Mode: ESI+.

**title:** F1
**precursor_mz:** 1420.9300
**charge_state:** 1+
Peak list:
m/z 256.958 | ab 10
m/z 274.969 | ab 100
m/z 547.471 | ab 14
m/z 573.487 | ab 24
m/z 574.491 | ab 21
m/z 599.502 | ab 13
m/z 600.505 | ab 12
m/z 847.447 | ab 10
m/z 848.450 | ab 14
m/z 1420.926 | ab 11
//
Unknown. tR 945 s. Energy setting: 25.

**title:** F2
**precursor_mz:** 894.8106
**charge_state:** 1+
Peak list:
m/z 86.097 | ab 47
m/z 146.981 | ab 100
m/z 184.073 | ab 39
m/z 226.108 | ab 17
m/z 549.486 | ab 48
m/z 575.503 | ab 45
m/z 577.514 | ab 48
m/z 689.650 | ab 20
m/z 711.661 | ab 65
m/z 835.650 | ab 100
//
By mass alone: 86.097 C5H12N+. tR 946 s. Energy setting: 25.

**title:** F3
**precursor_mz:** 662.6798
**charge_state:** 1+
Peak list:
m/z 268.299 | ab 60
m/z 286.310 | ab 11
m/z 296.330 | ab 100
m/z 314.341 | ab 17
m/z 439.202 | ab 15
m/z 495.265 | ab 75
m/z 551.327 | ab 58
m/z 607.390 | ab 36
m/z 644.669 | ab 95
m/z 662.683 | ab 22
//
No annotation. tR 948 s. Energy setting: 25.

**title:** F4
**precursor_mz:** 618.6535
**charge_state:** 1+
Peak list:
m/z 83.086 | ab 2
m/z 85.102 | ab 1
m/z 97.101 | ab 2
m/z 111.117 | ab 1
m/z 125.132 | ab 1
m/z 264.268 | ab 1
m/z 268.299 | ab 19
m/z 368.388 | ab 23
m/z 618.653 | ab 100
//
Ion C42H84NO+, likely [M+H]+ of C42H83NO; structure open. tR 950 s. Energy setting: 25.

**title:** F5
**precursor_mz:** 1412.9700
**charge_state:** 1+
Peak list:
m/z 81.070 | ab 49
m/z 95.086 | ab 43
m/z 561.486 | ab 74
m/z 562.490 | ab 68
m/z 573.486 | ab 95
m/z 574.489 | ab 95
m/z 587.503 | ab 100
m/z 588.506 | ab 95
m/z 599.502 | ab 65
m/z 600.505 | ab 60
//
By mass alone: 95.086 C7H11+, 81.070 C6H9+. tR 953 s. Energy setting: 25.

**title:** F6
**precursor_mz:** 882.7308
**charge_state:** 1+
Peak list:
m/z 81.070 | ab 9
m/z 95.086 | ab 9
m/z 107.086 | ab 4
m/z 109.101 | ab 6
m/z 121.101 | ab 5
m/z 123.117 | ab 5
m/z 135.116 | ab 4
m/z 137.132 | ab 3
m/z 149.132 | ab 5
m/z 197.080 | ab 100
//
Likely Ubiquinol, COc1c(O)c(C)c(CC=C(C)CCC=C(C)CCC=C(C)CCC=C(C)CCC=C(C)CCC=C(C)CCC=C(C)CCC=C(C)CCC=C(C)CCC=C(C)C)c(O)c1OC (C59H92O4, [M+NH4]+). Class: Prenol lipids. tR 954 s. Energy setting: 25.
Fragment ions: m/z 197.080 C10H13O4+ from *Cc1c(C)c(O)c(OC)c(OC)c1O; m/z 149.132 C11H17+; m/z 135.116 C10H15+; m/z 123.117 C9H15+ from *C=C(C)CCC=C(C)C; m/z 121.101 C9H13+; m/z 109.101 C8H13+; m/z 95.086 C7H11+; m/z 81.070 C6H9+
Candidates for C59H92O4 [M+NH4]+, with the chance of each: Ubiquinol, COc1c(O)c(C)c(CC=C(C)CCC=C(C)CCC=C(C)CCC=C(C)CCC=C(C)CCC=C(C)CCC=C(C)CCC=C(C)CCC=C(C)CCC=C(C)C)c(O)c1OC (74%); other (26%)

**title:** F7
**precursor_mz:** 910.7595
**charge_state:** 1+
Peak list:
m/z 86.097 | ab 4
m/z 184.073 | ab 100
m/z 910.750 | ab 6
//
Likely the lipid PC O-46:3 (C54H104NO7P, [M+H]+). tR 957 s. Energy setting: 25.
Fragment ions: m/z 184.073 C5H15NO4P+

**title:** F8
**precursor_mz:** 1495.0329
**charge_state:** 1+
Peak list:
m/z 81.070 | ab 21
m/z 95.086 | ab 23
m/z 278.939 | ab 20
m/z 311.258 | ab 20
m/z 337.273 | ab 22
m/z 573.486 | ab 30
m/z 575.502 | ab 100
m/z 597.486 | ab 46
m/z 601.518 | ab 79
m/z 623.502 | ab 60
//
Best ion formula, uncertain: C83H150NO17P2+. Much of the strong signal is not assigned to this ion. tR 961 s. Energy setting: 25.

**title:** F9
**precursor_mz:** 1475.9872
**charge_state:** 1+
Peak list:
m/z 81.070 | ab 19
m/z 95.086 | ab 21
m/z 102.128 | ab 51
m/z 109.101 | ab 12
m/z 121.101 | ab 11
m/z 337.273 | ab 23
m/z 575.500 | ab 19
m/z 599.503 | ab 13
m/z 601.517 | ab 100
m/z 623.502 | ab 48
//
Best ion formula, uncertain: C81H146NaO17P2+. Another ion of the same compound would help confirm this. Much of the strong signal is not assigned to this ion. tR 963 s. Energy setting: 25.

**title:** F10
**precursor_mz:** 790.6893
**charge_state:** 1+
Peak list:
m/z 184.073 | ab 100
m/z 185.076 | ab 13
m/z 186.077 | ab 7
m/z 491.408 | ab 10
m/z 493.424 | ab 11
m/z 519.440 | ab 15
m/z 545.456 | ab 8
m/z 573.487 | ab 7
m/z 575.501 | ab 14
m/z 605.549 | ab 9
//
Unknown. tR 965 s. Energy setting: 25.

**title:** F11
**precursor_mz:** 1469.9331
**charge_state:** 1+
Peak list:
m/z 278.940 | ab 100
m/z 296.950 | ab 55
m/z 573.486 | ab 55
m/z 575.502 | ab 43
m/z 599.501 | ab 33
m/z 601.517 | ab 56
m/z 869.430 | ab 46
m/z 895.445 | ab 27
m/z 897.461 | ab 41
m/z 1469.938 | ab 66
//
No confident match or formula. tR 965 s. Energy setting: 25.

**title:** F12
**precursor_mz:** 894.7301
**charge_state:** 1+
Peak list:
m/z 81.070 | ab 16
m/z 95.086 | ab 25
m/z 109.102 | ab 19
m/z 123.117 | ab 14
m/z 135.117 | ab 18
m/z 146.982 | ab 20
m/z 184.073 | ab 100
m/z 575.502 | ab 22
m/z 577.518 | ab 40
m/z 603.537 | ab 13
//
By mass alone: 135.117 C10H15+, 123.117 C9H15+, 109.102 C8H13+, 95.086 C7H11+, 81.070 C6H9+. tR 966 s. Energy setting: 25.

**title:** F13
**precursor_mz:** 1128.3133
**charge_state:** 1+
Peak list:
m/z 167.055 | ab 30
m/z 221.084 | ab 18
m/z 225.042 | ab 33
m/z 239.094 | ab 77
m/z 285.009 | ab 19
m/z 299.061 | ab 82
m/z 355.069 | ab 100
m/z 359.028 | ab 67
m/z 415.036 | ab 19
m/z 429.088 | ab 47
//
Reads as siloxane background ion. tR 967 s. Energy setting: 25.

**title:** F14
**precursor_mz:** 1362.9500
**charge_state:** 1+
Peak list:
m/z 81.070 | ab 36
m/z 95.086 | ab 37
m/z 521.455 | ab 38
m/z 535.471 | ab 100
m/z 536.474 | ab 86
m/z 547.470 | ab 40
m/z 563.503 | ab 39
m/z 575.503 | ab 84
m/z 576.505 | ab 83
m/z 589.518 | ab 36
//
By mass alone: 95.086 C7H11+, 81.070 C6H9+. tR 968 s. Energy setting: 25.

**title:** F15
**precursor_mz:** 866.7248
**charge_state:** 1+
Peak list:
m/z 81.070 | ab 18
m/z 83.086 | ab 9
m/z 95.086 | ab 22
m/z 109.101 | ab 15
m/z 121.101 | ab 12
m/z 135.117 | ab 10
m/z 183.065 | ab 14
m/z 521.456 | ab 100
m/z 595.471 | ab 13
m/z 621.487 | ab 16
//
Ion C55H96NO6+, likely [M+NH4]+ of C55H92O6; structure open. Class: Glycerolipids. A better scan would help confirm this. tR 968 s. Energy setting: 25.
Fragment ions: m/z 621.487 C41H65O4+; m/z 595.471 C39H63O4+; m/z 521.456 C33H61O4+; m/z 183.065 C9H11O4+; m/z 135.117 C10H15+; m/z 121.101 C9H13+; m/z 109.101 C8H13+; m/z 95.086 C7H11+; m/z 83.086 C6H11+; m/z 81.070 C6H9+

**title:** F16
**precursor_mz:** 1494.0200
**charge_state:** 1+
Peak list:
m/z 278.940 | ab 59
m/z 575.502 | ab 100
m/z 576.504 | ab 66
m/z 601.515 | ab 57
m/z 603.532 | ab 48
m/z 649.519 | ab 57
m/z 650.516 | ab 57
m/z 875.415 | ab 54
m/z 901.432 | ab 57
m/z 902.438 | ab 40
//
Not annotated. tR 970 s. Energy setting: 25.

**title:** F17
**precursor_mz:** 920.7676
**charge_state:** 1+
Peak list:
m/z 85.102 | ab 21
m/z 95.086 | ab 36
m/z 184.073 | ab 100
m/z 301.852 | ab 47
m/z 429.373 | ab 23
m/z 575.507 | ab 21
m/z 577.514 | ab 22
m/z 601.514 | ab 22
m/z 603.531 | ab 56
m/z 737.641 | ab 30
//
By mass alone: 95.086 C7H11+. tR 970 s. Energy setting: 25.

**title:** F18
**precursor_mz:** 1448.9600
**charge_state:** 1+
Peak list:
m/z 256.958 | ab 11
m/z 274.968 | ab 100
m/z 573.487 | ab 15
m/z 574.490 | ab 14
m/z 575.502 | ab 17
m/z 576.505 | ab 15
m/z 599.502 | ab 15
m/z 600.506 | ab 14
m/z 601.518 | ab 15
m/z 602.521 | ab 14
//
No annotation. tR 972 s. Energy setting: 25.

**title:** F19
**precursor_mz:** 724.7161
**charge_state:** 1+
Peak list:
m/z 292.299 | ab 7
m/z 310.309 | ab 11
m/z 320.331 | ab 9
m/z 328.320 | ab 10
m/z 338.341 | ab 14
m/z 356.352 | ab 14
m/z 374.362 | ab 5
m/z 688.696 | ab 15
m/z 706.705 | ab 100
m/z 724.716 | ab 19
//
Composition C46H94NO4+; not identified further. tR 973 s. Energy setting: 25.

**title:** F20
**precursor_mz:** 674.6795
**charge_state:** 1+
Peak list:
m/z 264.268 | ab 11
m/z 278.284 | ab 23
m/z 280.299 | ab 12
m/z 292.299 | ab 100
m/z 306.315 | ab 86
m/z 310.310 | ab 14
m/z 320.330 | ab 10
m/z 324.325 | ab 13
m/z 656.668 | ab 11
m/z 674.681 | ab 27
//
Composition C45H88NO2+; not identified further. tR 973 s. Energy setting: 25.

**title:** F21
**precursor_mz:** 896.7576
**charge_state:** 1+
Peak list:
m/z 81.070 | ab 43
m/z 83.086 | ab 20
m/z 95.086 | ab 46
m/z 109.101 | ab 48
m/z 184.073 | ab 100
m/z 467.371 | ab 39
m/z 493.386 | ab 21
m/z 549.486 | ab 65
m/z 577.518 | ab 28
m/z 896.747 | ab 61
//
By mass alone: 109.101 C8H13+, 95.086 C7H11+, 83.086 C6H11+, 81.070 C6H9+. tR 976 s. Energy setting: 25.

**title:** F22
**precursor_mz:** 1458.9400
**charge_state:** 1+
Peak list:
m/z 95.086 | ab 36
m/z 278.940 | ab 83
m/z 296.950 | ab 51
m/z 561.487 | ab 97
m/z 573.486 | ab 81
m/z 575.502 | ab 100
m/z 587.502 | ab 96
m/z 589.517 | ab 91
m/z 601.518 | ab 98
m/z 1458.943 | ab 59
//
By mass alone: 95.086 C7H11+. The spectrum may be mixed. tR 976 s. Energy setting: 25.

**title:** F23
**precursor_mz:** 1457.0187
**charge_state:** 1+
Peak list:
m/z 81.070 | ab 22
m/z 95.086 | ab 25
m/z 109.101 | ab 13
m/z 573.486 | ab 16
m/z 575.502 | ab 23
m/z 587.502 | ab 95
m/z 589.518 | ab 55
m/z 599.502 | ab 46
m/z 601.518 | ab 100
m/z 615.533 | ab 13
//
By mass alone: 109.101 C8H13+, 95.086 C7H11+, 81.070 C6H9+. tR 978 s. Energy setting: 25.

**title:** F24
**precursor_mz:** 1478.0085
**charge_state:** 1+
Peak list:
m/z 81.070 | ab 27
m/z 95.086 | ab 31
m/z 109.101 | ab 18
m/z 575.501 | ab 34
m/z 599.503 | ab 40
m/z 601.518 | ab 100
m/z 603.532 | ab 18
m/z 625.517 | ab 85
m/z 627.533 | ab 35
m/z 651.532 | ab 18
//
Best ion formula, uncertain: C83H147O17P2+. Much of the strong signal is not assigned to this ion. tR 978 s. Energy setting: 25.

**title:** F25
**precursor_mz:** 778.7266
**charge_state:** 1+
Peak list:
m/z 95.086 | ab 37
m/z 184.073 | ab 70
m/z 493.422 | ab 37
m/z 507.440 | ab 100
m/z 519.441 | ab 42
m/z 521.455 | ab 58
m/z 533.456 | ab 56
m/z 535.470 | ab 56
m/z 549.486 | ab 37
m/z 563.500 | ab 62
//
By mass alone: 95.086 C7H11+. tR 980 s. Energy setting: 25.

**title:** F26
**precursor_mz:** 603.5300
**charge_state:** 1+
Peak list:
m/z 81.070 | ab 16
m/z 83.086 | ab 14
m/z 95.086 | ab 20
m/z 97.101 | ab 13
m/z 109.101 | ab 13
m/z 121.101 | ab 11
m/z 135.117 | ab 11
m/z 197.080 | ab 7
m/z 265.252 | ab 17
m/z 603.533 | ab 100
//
By mass alone: 135.117 C10H15+, 121.101 C9H13+, 109.101 C8H13+, 97.101 C7H13+, 95.086 C7H11+, 83.086 C6H11+, 81.070 C6H9+. tR 980 s. Energy setting: 25.

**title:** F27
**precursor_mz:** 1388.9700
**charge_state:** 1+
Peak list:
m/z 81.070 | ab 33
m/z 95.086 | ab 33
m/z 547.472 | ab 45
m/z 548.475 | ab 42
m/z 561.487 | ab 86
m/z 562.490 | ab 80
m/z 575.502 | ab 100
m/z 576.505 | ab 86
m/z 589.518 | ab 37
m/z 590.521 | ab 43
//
By mass alone: 95.086 C7H11+, 81.070 C6H9+. tR 981 s. Energy setting: 25.

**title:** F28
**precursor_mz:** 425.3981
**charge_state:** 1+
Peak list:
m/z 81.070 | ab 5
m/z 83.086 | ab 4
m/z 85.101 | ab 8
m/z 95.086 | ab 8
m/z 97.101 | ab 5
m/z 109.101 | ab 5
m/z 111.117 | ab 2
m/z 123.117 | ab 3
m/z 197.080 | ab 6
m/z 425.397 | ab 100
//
Tentatively the lipid MG 24:0 (C27H54O4, [M+H-H2O]+). tR 982 s. Energy setting: 25.
Fragment ions: m/z 425.397 precursor; m/z 123.117 C9H15+; m/z 111.117 C8H15+; m/z 109.101 C8H13+; m/z 97.101 C7H13+; m/z 95.086 C7H11+; m/z 85.101 C6H13+; m/z 83.086 C6H11+; m/z 81.070 C6H9+

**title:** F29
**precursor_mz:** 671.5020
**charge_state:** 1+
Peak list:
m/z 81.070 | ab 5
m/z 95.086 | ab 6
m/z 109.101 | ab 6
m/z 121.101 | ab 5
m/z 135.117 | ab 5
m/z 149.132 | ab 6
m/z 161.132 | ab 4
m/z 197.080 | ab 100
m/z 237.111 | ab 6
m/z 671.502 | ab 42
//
By mass alone: 109.101 C8H13+, 95.086 C7H11+. tR 983 s. Energy setting: 25.

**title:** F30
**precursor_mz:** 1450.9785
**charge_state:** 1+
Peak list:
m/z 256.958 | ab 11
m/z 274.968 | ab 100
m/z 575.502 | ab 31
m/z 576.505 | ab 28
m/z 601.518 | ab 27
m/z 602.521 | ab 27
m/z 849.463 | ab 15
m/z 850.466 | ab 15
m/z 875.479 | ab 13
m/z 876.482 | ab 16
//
Not annotated. tR 984 s. Energy setting: 25.

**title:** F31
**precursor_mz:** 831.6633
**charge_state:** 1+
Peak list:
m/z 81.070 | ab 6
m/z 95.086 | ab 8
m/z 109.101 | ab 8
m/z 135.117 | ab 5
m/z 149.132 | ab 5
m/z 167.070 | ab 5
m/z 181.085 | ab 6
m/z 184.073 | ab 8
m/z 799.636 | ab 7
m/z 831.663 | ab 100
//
By mass alone: 149.132 C11H17+, 135.117 C10H15+, 109.101 C8H13+, 95.086 C7H11+, 81.070 C6H9+. tR 985 s. Energy setting: 25.

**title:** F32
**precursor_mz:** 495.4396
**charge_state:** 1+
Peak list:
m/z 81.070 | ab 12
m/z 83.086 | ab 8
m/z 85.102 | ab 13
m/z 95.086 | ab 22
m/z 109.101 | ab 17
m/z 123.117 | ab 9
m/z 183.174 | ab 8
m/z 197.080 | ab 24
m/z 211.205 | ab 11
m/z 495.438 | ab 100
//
Composition C31H59O4+; not identified further. Class: Glycerolipids. tR 985 s. Energy setting: 25.
Fragment ions: m/z 495.438 precursor; m/z 211.205 C14H27O+; m/z 183.174 C12H23O+; m/z 123.117 C9H15+; m/z 109.101 C8H13+; m/z 95.086 C7H11+; m/z 85.102 C6H13+; m/z 83.086 C6H11+; m/z 81.070 C6H9+

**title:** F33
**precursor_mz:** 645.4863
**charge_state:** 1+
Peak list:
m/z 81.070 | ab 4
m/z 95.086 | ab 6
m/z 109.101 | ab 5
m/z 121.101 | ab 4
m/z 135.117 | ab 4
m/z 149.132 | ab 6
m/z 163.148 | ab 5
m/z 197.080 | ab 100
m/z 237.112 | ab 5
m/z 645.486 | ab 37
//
Best ion formula, uncertain: C41H66NaO4+. Another ion of the same compound would help confirm this. tR 986 s. Energy setting: 25.
Fragment ions: m/z 645.486 precursor; m/z 237.112 C13H17O4+; m/z 197.080 C10H13O4+; m/z 163.148 C12H19+; m/z 149.132 C11H17+; m/z 135.117 C10H15+; m/z 121.101 C9H13+; m/z 109.101 C8H13+; m/z 95.086 C7H11+; m/z 81.070 C6H9+

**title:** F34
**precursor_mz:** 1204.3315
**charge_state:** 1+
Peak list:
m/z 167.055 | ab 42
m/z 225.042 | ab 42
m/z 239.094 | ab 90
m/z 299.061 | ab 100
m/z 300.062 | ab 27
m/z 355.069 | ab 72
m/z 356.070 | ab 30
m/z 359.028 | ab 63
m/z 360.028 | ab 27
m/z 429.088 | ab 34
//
Reads as siloxane background ion. tR 986 s. Energy setting: 25.

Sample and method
Species: Homo sapiens
Acquired on: ABI Sciex 6600 TripleTOF
Strain: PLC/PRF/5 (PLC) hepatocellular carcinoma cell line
Genotype: circLARP2 knockout
Material: Cultured cells
Sample: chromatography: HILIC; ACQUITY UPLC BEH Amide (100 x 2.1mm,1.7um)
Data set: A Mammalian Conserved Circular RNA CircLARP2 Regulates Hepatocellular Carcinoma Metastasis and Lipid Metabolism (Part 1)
